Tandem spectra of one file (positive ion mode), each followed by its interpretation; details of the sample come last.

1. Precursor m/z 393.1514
102.0546 | 2%,
116.0706 | 5% = C5H10NO2+,
120.0799 | 11% = C8H10N+,
129.1013 | 3%,
132.0830 | 3%,
136.0737 | 4%,
173.0872 | 3%,
195.1136 | 3%,
201.1232 | 3%,
204.0883 | 8% = C9H10N5O+,
209.0525 | 3%,
216.0874 | 100%,
216.1341 | 4%,
217.0909 | 12%,
218.1026 | 5%,
225.0652 | 3%,
226.0738 | 3%,
230.1033 | 13%,
231.1142 | 4%,
234.1111 | 8% = C13H16NO3+,
240.0879 | 46% = C12H10N5O+,
241.0907 | 7%,
242.0982 | 3%,
246.0977 | 13%,
247.1012 | 3%,
258.0957 | 8% = C11H16NO6+,
268.0829 | 7% = C13H10N5O2+,
272.1140 | 6%,
279.1328 | 3%,
300.1088 | 70% = C14H14N5O3+,
301.1093 | 7%,
315.1180 | 3%,
341.1441 | 3%,
343.1137 | 3%,
375.1931 | 2%,
393.1492 | 3% = precursor
-> [M+H]+ of C16H20N6O6; best candidate, uncertain: COC(=O)NC(C(=O)OC)C(O)Cc1c(C)nc2n(C)c3nc[nH]c3c(=O)n12. (p = 0.64). Elutes at 187 s.
Ranked candidates for C16H20N6O6 [M+H]+: COC(=O)NC(C(=O)OC)C(O)Cc1c(C)nc2n(C)c3nc[nH]c3c(=O)n12 64% | COC(=O)NC(CC(O)c1c(C)nc2n(C)c3nc[nH]c3c(=O)n12)C(=O)OC (in silico) 3% | none of these 33%

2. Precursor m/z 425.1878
114.0556 | 13% = C5H8NO2+,
116.0706 | 25% = C5H10NO2+,
120.0798 | 18% = C8H10N+,
127.0866 | 14% = C6H11N2O+,
129.1016 | 16% = C6H13N2O+,
136.0787 | 12%,
141.1022 | 9% = C7H13N2O+,
143.0801 | 18% = C6H11N2O2+,
155.0825 | 12%,
162.0903 | 18% = C10H12NO+,
166.0891 | 12%,
171.0764 | 21% = C7H11N2O3+,
172.0809 | 12%,
181.0963 | 10% = C9H13N2O2+,
185.0891 | 9%,
187.1078 | 11% = C8H15N2O3+,
189.0871 | 33% = C7H13N2O4+,
195.1135 | 9% = C10H15N2O2+,
198.0885 | 32% = C10H14O4+•,
201.1222 | 9% = C9H17N2O3+,
202.0861 | 11% = C12H12NO2+,
210.0925 | 9%,
226.1159 | 11%,
228.0986 | 20% = C11H16O5+•,
246.1119 | 17% = C14H16NO3+,
248.1225 | 10%,
263.1396 | 17% = C14H19N2O3+,
264.1213 | 100% = C14H18NO4+,
265.1239 | 15%,
268.1260 | 10%,
341.1474 | 51% = C19H21N2O4+,
342.1533 | 19%,
371.1521 | 13%,
389.1675 | 66% = C20H25N2O6+,
390.1747 | 14% = C20H26N2O6+•,
396.1825 | 23%
-> Ion formula probably C20H29N2O8+. (p = 0.68). Elutes at 177 s.
Ranked candidates for C20H28N2O8 [M+H]+: O=C(CNC(Cc1ccccc1)C(=O)N1CCCC1C(=O)O)C(O)C(O)C(O)CO (in silico) 17% | none of these 83%

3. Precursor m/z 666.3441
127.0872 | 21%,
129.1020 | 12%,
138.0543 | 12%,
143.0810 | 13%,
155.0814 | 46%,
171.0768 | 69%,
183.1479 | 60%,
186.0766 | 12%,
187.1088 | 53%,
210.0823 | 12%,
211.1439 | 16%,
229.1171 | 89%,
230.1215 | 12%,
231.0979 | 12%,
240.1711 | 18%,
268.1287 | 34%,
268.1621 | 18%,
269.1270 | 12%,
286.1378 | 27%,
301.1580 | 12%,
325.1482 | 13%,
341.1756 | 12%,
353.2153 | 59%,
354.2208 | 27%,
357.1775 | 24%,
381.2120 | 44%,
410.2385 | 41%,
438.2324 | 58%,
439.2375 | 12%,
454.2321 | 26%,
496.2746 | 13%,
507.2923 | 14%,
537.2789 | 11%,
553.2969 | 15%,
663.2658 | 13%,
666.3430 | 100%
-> Small ions: 127.0872 C6H11N2O+. Elutes at 169 s.

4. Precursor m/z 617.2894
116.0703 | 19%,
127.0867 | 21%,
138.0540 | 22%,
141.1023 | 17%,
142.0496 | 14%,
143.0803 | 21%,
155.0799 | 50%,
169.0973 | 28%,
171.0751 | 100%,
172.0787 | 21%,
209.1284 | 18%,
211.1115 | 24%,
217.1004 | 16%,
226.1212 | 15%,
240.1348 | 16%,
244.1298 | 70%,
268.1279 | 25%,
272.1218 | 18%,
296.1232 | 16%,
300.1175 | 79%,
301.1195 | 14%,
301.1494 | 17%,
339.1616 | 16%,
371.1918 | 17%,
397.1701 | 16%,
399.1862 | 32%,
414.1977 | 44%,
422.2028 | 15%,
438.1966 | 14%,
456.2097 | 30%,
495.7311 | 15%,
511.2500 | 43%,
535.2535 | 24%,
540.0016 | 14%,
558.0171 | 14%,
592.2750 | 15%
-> Small ions: 142.0496 C6H8NO3+, 127.0867 C6H11N2O+, 116.0703 C5H10NO2+. Elutes at 171 s.

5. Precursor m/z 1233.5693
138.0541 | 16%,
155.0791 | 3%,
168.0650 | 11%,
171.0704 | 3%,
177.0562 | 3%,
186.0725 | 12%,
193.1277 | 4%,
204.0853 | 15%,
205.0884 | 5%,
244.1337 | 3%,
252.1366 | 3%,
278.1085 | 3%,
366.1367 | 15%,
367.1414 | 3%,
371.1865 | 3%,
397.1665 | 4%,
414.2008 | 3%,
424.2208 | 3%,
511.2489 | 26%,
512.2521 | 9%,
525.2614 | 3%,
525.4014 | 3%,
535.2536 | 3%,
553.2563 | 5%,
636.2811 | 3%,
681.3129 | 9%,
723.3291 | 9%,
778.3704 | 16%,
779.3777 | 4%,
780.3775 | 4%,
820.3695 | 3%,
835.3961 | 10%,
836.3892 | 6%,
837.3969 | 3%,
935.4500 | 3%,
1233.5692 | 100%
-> Unassigned. Elutes at 176 s.

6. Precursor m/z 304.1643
107.0850 | 7% = C8H11+,
110.0731 | 8%,
115.0539 | 6% = C9H7+,
116.0719 | 6%,
117.0561 | 7%,
118.0659 | 9% = C8H8N+,
120.0824 | 5%,
130.0642 | 22% = C9H8N+,
132.0802 | 35% = C9H10N+,
135.0825 | 5%,
142.0638 | 11% = C10H8N+,
143.0719 | 10%,
144.0790 | 37%,
144.1002 | 9%,
145.1039 | 5%,
146.0595 | 31% = C9H8NO+,
148.1090 | 5%,
149.0976 | 5%,
154.0631 | 5%,
155.0806 | 7% = C7H11N2O2+,
158.0942 | 5%,
159.0912 | 100% = C10H11N2+,
160.0916 | 7%,
163.0858 | 5% = C9H11N2O+,
163.1224 | 13% = C10H15N2+,
164.1090 | 8%,
170.0588 | 27% = C11H8NO+,
171.0638 | 5%,
188.0697 | 94% = C11H10NO2+,
189.0713 | 12%,
193.1378 | 5%,
199.0863 | 5% = C12H11N2O+,
203.0809 | 5% = C11H11N2O2+,
250.1147 | 7%,
259.1405 | 11%,
287.1338 | 9%
-> [M+H]+ of C16H21N3O3; a weak lead is Val-trp, CC(C)C(N)C(=O)NC(Cc1c[nH]c2ccccc12)C(=O)O or something close to it. Likely class: Carboxylic acids and derivatives. (p = 0.58). Elutes at 171 s.
Ranked candidates for C16H21N3O3 [M+H]+: Val-trp, CC(C)C(N)C(=O)NC(Cc1c[nH]c2ccccc12)C(=O)O 58% | 2-(2-aminopentanoylamino)-3-(1H-indol-3-yl)propanoic acid, CCCC(N)C(=O)NC(Cc1c[nH]c2ccccc12)C(=O)O 7% | tryptophylvaline, CC(C)C(NC(=O)C(N)Cc1c[nH]c2ccccc12)C(=O)O 4% | none of these 31%

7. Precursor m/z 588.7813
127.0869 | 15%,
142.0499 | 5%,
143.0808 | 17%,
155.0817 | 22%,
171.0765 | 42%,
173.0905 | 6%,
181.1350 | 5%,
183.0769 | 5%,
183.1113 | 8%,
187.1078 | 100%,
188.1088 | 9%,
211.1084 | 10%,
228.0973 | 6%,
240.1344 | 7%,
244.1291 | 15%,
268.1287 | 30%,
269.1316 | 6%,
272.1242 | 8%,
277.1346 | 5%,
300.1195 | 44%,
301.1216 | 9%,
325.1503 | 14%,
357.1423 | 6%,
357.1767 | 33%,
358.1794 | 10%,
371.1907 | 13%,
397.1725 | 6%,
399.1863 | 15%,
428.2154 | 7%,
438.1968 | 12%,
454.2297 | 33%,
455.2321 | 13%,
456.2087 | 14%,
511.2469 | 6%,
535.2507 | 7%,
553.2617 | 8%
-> Small ions: 143.0808 C6H11N2O2+, 142.0499 C6H8NO3+, 127.0869 C6H11N2O+. Elutes at 177 s.

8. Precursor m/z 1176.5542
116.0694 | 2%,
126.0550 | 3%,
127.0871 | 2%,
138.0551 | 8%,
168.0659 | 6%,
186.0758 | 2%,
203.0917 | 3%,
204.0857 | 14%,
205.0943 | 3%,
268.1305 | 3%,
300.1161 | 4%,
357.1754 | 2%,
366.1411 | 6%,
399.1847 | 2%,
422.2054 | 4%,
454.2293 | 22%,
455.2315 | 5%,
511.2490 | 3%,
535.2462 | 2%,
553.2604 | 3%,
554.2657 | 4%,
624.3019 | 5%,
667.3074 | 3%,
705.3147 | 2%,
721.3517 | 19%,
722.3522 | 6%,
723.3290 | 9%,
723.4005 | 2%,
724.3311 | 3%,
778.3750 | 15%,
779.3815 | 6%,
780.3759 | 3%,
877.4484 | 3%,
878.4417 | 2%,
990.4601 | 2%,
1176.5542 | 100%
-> Small ions: 138.0551 C7H8NO2+, 127.0871 C6H11N2O+, 116.0694 C5H10NO2+. Elutes at 178 s.

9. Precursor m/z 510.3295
116.0706 | 7% = C5H10NO2+,
169.1321 | 5% = C9H17N2O+,
171.1489 | 28% = C9H19N2O+,
197.1287 | 6% = C10H17N2O2+,
199.1442 | 24% = C10H19N2O2+,
200.1473 | 4%,
213.1237 | 100% = C10H17N2O3+,
214.1261 | 16%,
215.1364 | 3%,
230.1125 | 3%,
239.1488 | 2%,
298.2122 | 3%,
312.1929 | 3%
-> Likely CC(C)C(N)C(=O)NC(C(=O)NC(C(=O)N1CCCC1C(=O)N1CCCC1C(=O)O)C(C)C)C(C)C or a close isomer (C25H43N5O6, [M+H]+). (p = 0.77). Elutes at 182 s.
Ranked candidates for C25H43N5O6 [M+H]+: CC(C)C(N)C(=O)NC(C(=O)NC(C(=O)N1CCCC1C(=O)N1CCCC1C(=O)O)C(C)C)C(C)C 77% | none of these 23%

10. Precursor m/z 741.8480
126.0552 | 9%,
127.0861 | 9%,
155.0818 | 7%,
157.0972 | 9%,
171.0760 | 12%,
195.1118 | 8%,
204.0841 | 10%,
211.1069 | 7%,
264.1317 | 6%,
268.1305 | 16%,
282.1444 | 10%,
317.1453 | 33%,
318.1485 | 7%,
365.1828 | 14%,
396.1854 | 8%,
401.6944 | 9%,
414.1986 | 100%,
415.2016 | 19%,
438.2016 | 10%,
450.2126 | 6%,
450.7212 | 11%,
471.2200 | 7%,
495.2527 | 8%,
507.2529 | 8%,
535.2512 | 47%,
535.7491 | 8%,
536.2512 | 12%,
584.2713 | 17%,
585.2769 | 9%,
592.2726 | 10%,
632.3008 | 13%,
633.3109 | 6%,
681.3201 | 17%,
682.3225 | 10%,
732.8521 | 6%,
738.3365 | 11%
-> Small ions: 126.0552 C6H8NO2+. Elutes at 177 s.

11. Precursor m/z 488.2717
110.0720 | 35%,
120.0806 | 26% = C8H10N+,
129.0663 | 35% = C5H9N2O2+,
129.0999 | 32%,
130.0500 | 45% = C5H8NO3+,
132.1011 | 32% = C6H14NO2+,
136.0762 | 35% = C8H10NO+,
156.1028 | 25%,
159.0942 | 38%,
159.1114 | 27%,
182.1263 | 31%,
183.1132 | 66% = C9H15N2O2+,
185.0873 | 27%,
185.1632 | 24%,
187.1054 | 27%,
189.0832 | 27%,
197.1281 | 78% = C10H17N2O2+,
198.1332 | 24%,
199.1813 | 29% = C11H23N2O+,
201.1233 | 100% = C9H17N2O3+,
204.1381 | 29% = C13H18NO+,
209.0927 | 28% = C10H13N2O3+,
211.1077 | 30% = C10H15N2O3+,
215.1389 | 66% = C10H19N2O3+,
217.0842 | 26%,
225.1228 | 35% = C11H17N2O3+,
228.1296 | 36% = C5H18N5O5+,
229.1217 | 26% = C15H17O2+,
242.1505 | 74%,
243.1337 | 78% = C11H19N2O4+,
258.1074 | 24% = C10H16N3O5+,
260.1572 | 24%,
283.0986 | 25%,
330.1654 | 28% = C14H24N3O6+,
339.1656 | 40% = C15H23N4O5+,
486.1924 | 34%
-> C21H38N5O8+; most likely C21H37N5O8 as [M+H]+. No structure assigned. This scan alone may not settle the call. (p = 0.92). Elutes at 194 s.

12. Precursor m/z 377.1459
103.0525 | 4%,
105.0698 | 5% = C8H9+,
112.0844 | 3%,
116.0696 | 4%,
120.0814 | 5% = C8H10N+,
121.0657 | 4%,
123.0431 | 4%,
130.0640 | 8% = C9H8N+,
130.0856 | 5% = C6H12NO2+,
131.0837 | 4%,
136.0768 | 4%,
152.0823 | 3%,
155.0868 | 4%,
160.0749 | 3%,
170.0603 | 4%,
172.0867 | 24% = C10H10N3+,
183.1131 | 7% = C9H15N2O2+,
186.1227 | 4%,
197.1307 | 8% = C15H17+,
198.0665 | 16% = C11H8N3O+,
199.1014 | 4%,
200.0809 | 11% = C11H10N3O+,
201.0835 | 6%,
213.0886 | 4%,
216.0766 | 18% = C11H10N3O2+,
218.0946 | 4% = C16H12N+,
226.0634 | 4%,
235.1200 | 4%,
243.0878 | 100% = C12H11N4O2+ (*n1c2nc(=O)[nH]c(=O)c-2nc2cc(C)c(C)cc21),
244.0896 | 14%,
251.1154 | 4%,
277.1693 | 5%,
306.1302 | 4%,
324.1388 | 4%,
359.1330 | 7% = C17H19N4O5+,
377.1445 | 30% = precursor
-> [M+H]+ of C17H20N4O6, probably Riboflavin, Cc1cc2nc3c(=O)[nH]c(=O)nc-3n(CC(O)C(O)C(O)CO)c2cc1C. Likely class: Pteridines and derivatives. (p = 0.87). Elutes at 193 s.
Ranked candidates for C17H20N4O6 [M+H]+: Riboflavin, Cc1cc2nc3c(=O)[nH]c(=O)nc-3n(CC(O)C(O)C(O)CO)c2cc1C 87% | none of these 13%

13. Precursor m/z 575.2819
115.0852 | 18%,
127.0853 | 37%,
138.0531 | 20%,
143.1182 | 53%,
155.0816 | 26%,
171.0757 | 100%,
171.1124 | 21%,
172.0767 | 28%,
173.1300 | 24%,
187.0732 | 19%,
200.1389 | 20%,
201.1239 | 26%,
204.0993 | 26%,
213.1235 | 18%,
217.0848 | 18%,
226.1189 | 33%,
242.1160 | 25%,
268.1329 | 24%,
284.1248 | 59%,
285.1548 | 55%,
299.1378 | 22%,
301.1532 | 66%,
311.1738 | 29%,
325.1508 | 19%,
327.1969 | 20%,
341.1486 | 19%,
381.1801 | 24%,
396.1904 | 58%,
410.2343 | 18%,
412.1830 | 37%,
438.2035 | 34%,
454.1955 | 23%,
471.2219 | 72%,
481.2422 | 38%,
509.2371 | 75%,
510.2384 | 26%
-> Small ions: 143.1182 C7H15N2O+, 115.0852 C5H11N2O+. Elutes at 182 s.

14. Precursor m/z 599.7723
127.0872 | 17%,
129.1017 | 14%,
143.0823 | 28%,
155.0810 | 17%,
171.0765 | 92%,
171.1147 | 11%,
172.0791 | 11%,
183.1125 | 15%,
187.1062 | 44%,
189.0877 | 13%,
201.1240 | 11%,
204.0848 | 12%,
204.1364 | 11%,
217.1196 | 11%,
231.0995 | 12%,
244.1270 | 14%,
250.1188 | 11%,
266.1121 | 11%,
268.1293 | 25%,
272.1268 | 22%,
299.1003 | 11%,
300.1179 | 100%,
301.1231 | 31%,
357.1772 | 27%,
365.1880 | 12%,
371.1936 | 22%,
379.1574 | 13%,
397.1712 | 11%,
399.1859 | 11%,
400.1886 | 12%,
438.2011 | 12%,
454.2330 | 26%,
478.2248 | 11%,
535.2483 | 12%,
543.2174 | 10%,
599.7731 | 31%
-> Small ions: 127.0872 C6H11N2O+. Elutes at 178 s.

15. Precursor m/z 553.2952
110.0729 | 9%,
116.0703 | 9% = C5H10NO2+,
120.0811 | 9% = C8H10N+,
127.0848 | 10%,
129.1015 | 9% = C6H13N2O+,
143.0821 | 10% = C6H11N2O2+,
155.0818 | 36% = C7H11N2O2+,
171.0753 | 100% = C7H11N2O3+,
172.0773 | 12%,
173.0886 | 39%,
181.0981 | 10%,
183.1481 | 72% = C10H19N2O+,
184.1542 | 13%,
187.1055 | 10%,
207.1117 | 15% = C11H15N2O2+,
211.1435 | 17% = C11H19N2O2+,
213.1203 | 15% = C5H17N4O5+,
230.1139 | 10% = C9H16N3O4+,
240.1327 | 11% = C11H18N3O3+,
240.1717 | 21%,
268.1289 | 38% = C12H18N3O4+,
268.1664 | 18%,
286.1717 | 12% = C8H24N5O6+,
296.1675 | 10%,
297.1886 | 12%,
325.1485 | 9% = C14H21N4O5+,
325.1872 | 14% = C15H25N4O4+,
353.2181 | 90%,
354.2221 | 26%,
381.2094 | 37%,
382.2148 | 18%,
383.2258 | 29%,
410.2391 | 20% = C19H32N5O5+,
438.2318 | 41% = C20H32N5O6+,
439.2421 | 14%,
553.2957 | 68% = precursor
-> C25H41N6O8+; most likely C25H40N6O8 as [M+H]+. No structure assigned. (p = 0.88). Elutes at 171 s.

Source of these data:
Listed for the study as a whole: Homo sapiens, Rattus norvegicus
MS platform: maXis
Preparation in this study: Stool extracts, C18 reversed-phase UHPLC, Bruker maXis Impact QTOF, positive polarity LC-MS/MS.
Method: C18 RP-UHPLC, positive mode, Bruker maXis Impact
Material: stool
Dataset: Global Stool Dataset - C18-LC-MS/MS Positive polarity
